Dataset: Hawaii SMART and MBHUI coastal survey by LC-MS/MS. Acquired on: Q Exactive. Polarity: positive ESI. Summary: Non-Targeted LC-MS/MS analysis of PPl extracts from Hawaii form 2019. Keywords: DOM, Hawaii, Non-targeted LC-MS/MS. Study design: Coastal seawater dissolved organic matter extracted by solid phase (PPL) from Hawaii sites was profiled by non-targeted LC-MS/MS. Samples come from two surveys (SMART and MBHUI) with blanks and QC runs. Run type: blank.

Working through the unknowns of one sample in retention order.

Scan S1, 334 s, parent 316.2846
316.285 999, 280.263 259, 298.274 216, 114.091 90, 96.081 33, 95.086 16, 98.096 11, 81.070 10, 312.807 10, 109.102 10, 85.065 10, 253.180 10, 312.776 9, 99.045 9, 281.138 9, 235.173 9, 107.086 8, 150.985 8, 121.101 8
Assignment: C18H38NO3+; most likely C18H37NO3 as [M+H]+. No structure assigned.

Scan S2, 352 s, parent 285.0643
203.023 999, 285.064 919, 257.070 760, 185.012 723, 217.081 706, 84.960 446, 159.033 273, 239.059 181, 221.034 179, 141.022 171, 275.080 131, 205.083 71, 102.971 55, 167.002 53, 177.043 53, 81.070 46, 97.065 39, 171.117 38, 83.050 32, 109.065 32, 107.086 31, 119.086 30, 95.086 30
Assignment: Tentative composition C12H14ClN2O4+. Confidence 0.59.
Fragment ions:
- 285.064 C12H14ClN2O4+ precursor
- 257.070 C11H14ClN2O3+ loss of CO
- 239.059 C11H12ClN2O2+ loss of CH2O2
- 221.034 C7H10ClN2O4+ loss of C5H4
- 203.023 C7H8ClN2O3+ loss of C5H6O
- 185.012 C7H6ClN2O2+ loss of C5H8O2
- 177.043 C6H10ClN2O2+ loss of C6H4O2
- 167.002 C7H4ClN2O+ loss of C5H10O3
- 159.033 C6H8ClN2O+ loss of C6H6O3
- 141.022 C6H6ClN2+ loss of C6H8O4
- 102.971 C2ClN2O+ loss of C10H14O3
- 81.070 C6H9+

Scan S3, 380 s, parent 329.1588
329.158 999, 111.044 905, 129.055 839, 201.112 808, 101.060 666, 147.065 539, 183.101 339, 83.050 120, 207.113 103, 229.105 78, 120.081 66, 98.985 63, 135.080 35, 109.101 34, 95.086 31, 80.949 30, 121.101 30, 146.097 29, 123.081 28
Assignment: Neutral losses: C6H10O4 to 183.101. Candidate ion formulas, none certain: C16H25O7+ (66% of fragment height). Top candidate: [M+H]+ of C16H24O7. If C16H25O7+: fragment formulas: 201.112 C10H17O4+, 183.101 C10H15O3+, 147.065 C6H11O4+, 129.055 C6H9O3+, 111.044 C6H7O2+, 101.060 C5H9O2+, 83.050 C5H7O+.

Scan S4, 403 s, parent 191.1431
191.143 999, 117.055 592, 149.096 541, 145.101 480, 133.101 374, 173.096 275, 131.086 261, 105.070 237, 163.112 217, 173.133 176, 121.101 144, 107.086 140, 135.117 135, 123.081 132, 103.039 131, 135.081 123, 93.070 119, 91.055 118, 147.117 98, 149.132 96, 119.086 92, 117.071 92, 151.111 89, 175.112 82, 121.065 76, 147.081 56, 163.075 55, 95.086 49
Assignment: Ion formula C13H19O+; adduct and structure open. Confidence 1.00.
Fragment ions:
- 191.143 C13H19O+ precursor
- 175.112 C12H15O+ loss of CH4
- 173.133 C13H17+ loss of H2O
- 163.112 C11H15O+ loss of C2H4
- 149.132 C11H17+ loss of C2H2O
- 149.096 C10H13O+ loss of C3H6
- 147.117 C11H15+ loss of C2H4O
- 147.081 C10H11O+ loss of C3H8
- 145.101 C11H13+ loss of C2H6O
- 135.117 C10H15+ loss of C3H4O
- 135.081 C9H11O+ loss of C4H8
- 133.101 C10H13+ loss of C3H6O
- 131.086 C10H11+ loss of C3H8O
- 123.081 C8H11O+ loss of C5H8
- 121.101 C9H13+ loss of C4H6O
- 121.065 C8H9O+ loss of C5H10
- 119.086 C9H11+ loss of C4H8O
- 117.071 C9H9+ loss of C4H10O
- 107.086 C8H11+ loss of C5H8O
- 105.070 C8H9+ loss of C5H10O
- 95.086 C7H11+ loss of C6H8O
- 93.070 C7H9+ loss of C6H10O
- 91.055 C7H7+ loss of C6H12O

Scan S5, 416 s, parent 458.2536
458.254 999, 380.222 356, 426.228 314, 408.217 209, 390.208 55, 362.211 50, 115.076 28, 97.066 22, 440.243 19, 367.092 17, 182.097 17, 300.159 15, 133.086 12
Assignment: Tentative composition C26H36NO6+. Confidence 0.81.
Fragment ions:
- 458.254 C26H36NO6+ precursor
- 408.217 C25H30NO4+ loss of CH6O2
- 390.208 C25H28NO3+ loss of CH8O3
- 380.222 C24H30NO3+ loss of C2H6O3
- 362.211 C21H30O5+•
- 182.097 C13H12N+
- 115.076 C6H11O2+
- 97.066 C6H9O+

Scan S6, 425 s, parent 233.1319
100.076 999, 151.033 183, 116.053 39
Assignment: Small ions: 100.076 C5H10NO+. Candidate ion formulas, none certain: C10H21N2O2S+ (52% of fragment height).

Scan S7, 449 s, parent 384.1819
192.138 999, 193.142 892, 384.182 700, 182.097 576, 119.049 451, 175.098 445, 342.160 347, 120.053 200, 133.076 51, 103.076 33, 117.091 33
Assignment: Ion formula C23H22N5O+; adduct and structure open. A better scan would help confirm this.

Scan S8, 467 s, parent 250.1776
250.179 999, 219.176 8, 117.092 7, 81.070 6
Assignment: Ion formula C13H25NNaO2+; adduct and structure open. Class: Fatty Acyls. Another ion of the same compound would help confirm this. Confidence 0.98.
Fragment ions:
- 250.179 C13H25NNaO2+ precursor
- 117.092 C6H13O2+ loss of C7H12NNa
- 81.070 C6H9+ loss of C7H16NNaO2
